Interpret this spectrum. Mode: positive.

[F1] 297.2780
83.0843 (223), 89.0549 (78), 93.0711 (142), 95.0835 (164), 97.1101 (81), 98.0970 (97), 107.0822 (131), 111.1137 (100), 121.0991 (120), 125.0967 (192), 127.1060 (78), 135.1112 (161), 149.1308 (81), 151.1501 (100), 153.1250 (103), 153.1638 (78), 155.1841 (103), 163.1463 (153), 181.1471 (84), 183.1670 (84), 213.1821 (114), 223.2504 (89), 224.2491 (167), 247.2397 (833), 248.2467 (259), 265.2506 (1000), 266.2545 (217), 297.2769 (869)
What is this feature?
C19H37O2+; most likely C19H36O2 as [M+H]+. No structure assigned. Likely class: Fatty Acyls. Retention time: 11.8 min.
Peaks:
  297.2769 C19H37O2+ precursor
  265.2506 C18H33O+ (loss of CH4O)
  247.2397 C18H31+ (loss of CH6O2)
  163.1463 C12H19+
  149.1308 C11H17+
  83.0843 C6H11+

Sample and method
Study organism: Sediment community
Acquired on: maXis
Extract: ethyl acetate
Method: maXis
Material: sediment extract
Project: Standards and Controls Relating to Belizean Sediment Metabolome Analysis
